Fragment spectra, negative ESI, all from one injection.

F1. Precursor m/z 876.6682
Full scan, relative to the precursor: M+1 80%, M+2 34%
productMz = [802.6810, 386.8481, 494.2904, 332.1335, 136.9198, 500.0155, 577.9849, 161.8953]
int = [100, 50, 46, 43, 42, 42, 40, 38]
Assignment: Best ion formula, uncertain: C48H95NO10P-. Some main peaks are unassigned, so the spectrum may be mixed. Retention time: 18.2 min. CE 30.

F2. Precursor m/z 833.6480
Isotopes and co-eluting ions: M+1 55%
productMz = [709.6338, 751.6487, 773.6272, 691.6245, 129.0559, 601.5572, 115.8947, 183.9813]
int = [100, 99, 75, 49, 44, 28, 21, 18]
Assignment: Precursor loses C2H4O2 to 773.6272. Formula: undetermined. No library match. Retention time: 18.2 min. CE 30.

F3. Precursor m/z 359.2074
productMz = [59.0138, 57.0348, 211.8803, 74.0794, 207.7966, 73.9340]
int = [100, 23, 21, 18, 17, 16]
assignment = ["C2H3O2-", "C3H5O-", "", "", "", ""]
Assignment: Best ion formula, uncertain: C18H31O7-. The spectrum may be mixed. Retention time: 18.2 min. CE 30.

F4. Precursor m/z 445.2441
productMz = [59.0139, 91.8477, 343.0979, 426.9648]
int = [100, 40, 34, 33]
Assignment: Best ion formula, uncertain: C22H37O9-. A better scan would help confirm this. Some main peaks are unassigned, so the spectrum may be mixed. The spectrum may be mixed. Retention time: 18.2 min. CE 30.

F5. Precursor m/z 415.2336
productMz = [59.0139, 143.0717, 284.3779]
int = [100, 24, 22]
assignment = ["C2H3O2-", "C7H11O3-", ""]
Assignment: Best ion formula, uncertain: C21H35O8-. The spectrum may be mixed. Retention time: 18.2 min. CE 30.

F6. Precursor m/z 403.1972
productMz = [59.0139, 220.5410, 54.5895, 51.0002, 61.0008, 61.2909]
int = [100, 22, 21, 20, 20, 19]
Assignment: Ion formula C19H31O9-; adduct and structure open. A better scan would help confirm this. Some main peaks are unassigned, so the spectrum may be mixed. The spectrum may be mixed. Retention time: 18.2 min. CE 30.

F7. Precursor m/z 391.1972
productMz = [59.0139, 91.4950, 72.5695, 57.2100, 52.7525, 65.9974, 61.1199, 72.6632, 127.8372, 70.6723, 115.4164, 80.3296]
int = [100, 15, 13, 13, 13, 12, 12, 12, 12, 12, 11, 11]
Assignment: Best ion formula, uncertain: C18H31O9-. Some main peaks are unassigned, so the spectrum may be mixed. The spectrum may be mixed. Retention time: 18.2 min. CE 30.

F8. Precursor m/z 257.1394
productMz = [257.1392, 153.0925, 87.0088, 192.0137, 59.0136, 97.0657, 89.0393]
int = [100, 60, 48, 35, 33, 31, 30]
assignment = ["C13H21O5- (precursor)", "C9H13O2-", "C3H3O3-", "", "C2H3O2-", "C6H9O-", "C7H5-"]
Assignment: Best ion formula, uncertain: C13H21O5-. The spectrum may be mixed. Retention time: 18.2 min. CE 30.

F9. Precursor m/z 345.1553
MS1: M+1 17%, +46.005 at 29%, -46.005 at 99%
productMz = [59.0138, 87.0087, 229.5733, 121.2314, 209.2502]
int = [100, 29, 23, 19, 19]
assignment = ["C2H3O2-", "C3H3O3-", "", "", ""]
Assignment: Ion formula C16H25O8-; adduct and structure open. Retention time: 18.2 min. CE 30.

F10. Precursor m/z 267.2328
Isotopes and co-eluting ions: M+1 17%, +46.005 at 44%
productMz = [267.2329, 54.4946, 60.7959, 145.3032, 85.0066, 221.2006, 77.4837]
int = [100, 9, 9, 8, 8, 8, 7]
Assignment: Best ion formula, uncertain: C17H31O2-. A better scan would help confirm this. Retention time: 18.2 min. CE 30.

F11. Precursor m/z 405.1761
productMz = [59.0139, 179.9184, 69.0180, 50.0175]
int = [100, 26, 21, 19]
assignment = ["C2H3O2-", "", "", ""]
Assignment: Best ion formula, uncertain: C18H29O10-. The spectrum may be mixed. Retention time: 18.2 min. CE 30.

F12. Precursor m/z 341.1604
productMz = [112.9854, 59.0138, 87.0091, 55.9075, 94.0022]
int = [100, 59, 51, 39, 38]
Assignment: Best ion formula, uncertain: C17H25O7-. A better scan would help confirm this. The spectrum may be mixed. Retention time: 18.2 min. CE 30.

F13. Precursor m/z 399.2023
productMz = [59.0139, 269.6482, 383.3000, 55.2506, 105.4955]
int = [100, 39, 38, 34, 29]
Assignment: Best ion formula, uncertain: C20H31O8-. Some main peaks are unassigned, so the spectrum may be mixed. The spectrum may be mixed. Retention time: 18.2 min. CE 30.

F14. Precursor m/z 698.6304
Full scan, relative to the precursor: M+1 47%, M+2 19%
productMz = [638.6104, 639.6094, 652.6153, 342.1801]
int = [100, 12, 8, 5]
assignment = ["C40H80NO4- (loss of C2H4O2)", "", "", ""]
Assignment: Tentatively the lipid Cer 40:0;O3 (C40H81NO4, [M+CH3COO]-). A better scan would help confirm this. Retention time: 18.2 min. CE 30.

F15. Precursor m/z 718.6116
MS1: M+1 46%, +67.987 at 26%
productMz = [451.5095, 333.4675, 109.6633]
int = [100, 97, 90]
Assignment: Ion formula C42H85ClNO5-; adduct and structure open. A better scan would help confirm this. Some main peaks are unassigned, so the spectrum may be mixed. Retention time: 18.2 min. CE 30.

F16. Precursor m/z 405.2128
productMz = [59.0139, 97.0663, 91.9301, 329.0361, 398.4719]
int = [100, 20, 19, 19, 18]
assignment = ["C2H3O2-", "C6H9O-", "", "", ""]
Assignment: Best ion formula, uncertain: C19H33O9-. The spectrum may be mixed. Retention time: 18.2 min. CE 30.

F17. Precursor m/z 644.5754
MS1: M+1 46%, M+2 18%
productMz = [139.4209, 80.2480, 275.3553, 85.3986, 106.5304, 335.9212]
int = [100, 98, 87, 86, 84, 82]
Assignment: Best ion formula, uncertain: C39H79ClNO3-. Another ion of the same compound would help confirm this. Some main peaks are unassigned, so the spectrum may be mixed. Retention time: 18.2 min. CE 30.

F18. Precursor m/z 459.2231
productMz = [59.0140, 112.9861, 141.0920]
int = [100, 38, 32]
assignment = ["C2H3O2-", "", "C8H13O2-"]
Assignment: Best ion formula, uncertain: C22H35O10-. A better scan would help confirm this. The spectrum may be mixed. Retention time: 18.2 min. CE 30.

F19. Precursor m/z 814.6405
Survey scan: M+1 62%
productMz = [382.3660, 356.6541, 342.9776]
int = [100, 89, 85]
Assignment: Best ion formula, uncertain: C46H88NO10-. Retention time: 18.2 min. CE 30.

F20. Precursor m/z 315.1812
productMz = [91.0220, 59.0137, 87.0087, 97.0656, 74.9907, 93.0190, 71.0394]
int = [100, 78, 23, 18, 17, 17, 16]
assignment = ["", "C2H3O2-", "C3H3O3-", "C6H9O-", "", "C2H5O4-", ""]
Assignment: Best ion formula, uncertain: C16H27O6-. A better scan would help confirm this. The spectrum may be mixed. Retention time: 18.2 min. CE 30.

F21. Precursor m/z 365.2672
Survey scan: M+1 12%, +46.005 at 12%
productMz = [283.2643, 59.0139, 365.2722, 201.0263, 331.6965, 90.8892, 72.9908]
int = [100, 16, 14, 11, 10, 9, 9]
assignment = ["C18H35O2- (loss of C2H3NaO2)", "C2H3O2-", "", "", "", "", "H2NaO3-"]
Assignment: Best ion formula, uncertain: C20H38NaO4-. Another ion of the same compound would help confirm this. Retention time: 18.2 min. CE 30.

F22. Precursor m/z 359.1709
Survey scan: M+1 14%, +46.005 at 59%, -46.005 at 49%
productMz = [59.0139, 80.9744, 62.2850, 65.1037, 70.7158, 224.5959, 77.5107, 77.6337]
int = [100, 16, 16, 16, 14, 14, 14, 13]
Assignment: Ion formula C17H27O8-; adduct and structure open. A better scan would help confirm this. Some main peaks are unassigned, so the spectrum may be mixed. Retention time: 18.2 min. CE 30.

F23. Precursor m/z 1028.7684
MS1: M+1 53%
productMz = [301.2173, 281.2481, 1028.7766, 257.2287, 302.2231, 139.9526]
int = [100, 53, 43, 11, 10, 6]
assignment = ["C20H29O2-", "C18H33O2-", "C61H107NO9P- (precursor)", "", "", ""]
Assignment: Ion C61H107NO9P-, likely [M-H]- of C61H108NO9P; structure open. Retention time: 18.2 min. CE 30.
Possible structures for C61H108NO9P [M-H]- (probability): CCC=CCC=CCC=CCC=CCC=CCCCC(=O)OC(COC(=O)CCCCC=CCCCCCCCCCCC)COP(=O)(O)OCCNC(=O)CCCCCCCCCCCCCCCCC, p=30%; CCC=CCC=CCC=CCC=CCC=CCCCC(=O)OCC(COP(=O)(O)OCCNC(=O)CCCCCCCCCCCCCCCCC)OC(=O)CCCCCCCC=CCCCCCCCC, p=9%; not listed, p=61%

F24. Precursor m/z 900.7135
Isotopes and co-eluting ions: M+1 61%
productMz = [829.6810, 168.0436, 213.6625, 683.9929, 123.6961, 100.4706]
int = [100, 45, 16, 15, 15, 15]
assignment = ["C51H91NO7-•", "C8H8O4-•", "", "", "", ""]
Assignment: Ion C51H98NO11-, likely [M+CH3COO]- of C49H95NO9; structure open. A better scan would help confirm this. Retention time: 18.2 min. CE 30.

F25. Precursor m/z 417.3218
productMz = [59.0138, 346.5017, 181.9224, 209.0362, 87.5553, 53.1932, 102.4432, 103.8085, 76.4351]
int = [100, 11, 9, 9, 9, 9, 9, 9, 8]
assignment = ["C2H3O2-", "", "", "", "", "", "", "", ""]
Assignment: Ion formula C23H45O6-; adduct and structure open. The spectrum may be mixed. Retention time: 18.2 min. CE 30.

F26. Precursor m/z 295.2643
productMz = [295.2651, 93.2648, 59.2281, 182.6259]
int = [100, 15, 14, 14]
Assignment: Best ion formula, uncertain: C19H35O2-. Possibly formed in the source. The spectrum may be mixed. Retention time: 18.2 min. CE 30.

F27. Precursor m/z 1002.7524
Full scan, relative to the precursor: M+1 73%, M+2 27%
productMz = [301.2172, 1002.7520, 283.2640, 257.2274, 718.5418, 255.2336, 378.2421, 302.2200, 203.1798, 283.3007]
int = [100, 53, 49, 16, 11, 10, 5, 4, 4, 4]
assignment = ["C20H29O2-", "C59H105NO9P- (precursor)", "C18H35O2-", "C19H29-", "", "C16H31O2-", "C18H37NO5P-", "", "", ""]
Assignment: Ion C59H105NO9P-, likely [M-H]- of C59H106NO9P; structure open. Class: Glycerophospholipids. Retention time: 18.2 min. CE 30.
Possible structures for C59H106NO9P [M-H]- (probability): CCC=CCC=CCC=CCC=CCC=CCCCC(=O)OC(COC(=O)CCCCCCCCCCCCCCCCC)COP(=O)(O)OCCNC(=O)CCCCCCCCCCCCCCC, p=28%; CCC=CCC=CCC=CCC=CCC=CCCCC(=O)OCC(COP(=O)(O)OCCNC(=O)CCCCCCCCCCCCCCC)OC(=O)CCCCCCCCCCCCCCCCC, p=13%; not listed, p=59%

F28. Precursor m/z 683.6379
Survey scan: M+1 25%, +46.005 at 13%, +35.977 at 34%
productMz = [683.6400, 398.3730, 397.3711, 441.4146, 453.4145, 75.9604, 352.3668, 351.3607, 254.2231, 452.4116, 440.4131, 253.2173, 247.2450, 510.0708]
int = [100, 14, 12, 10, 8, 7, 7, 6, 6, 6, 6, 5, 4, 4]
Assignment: Ion formula C42H84NO5-; adduct and structure open. The selected precursor is its M+1 isotope peak. Retention time: 18.2 min. CE 30.

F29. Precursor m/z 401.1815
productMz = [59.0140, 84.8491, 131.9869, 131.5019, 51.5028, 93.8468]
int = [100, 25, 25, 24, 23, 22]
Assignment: Best ion formula, uncertain: C19H29O9-. A better scan would help confirm this. Some main peaks are unassigned, so the spectrum may be mixed. The spectrum may be mixed. Retention time: 18.2 min. CE 30.

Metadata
Organism: Caenorhabditis elegans
Instrument: Thermo Orbitrap ID-X Tribrid
Preparation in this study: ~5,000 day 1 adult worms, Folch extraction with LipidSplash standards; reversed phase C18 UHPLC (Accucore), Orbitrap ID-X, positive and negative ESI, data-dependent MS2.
This injection: time: day 1 adult; method: negative mode lipidomics, C18; material: whole worms (day 1 adults); genotype: osm-8(dr170) mutant; medium: NGM plates with OP50, 51 mM NaCl
Project: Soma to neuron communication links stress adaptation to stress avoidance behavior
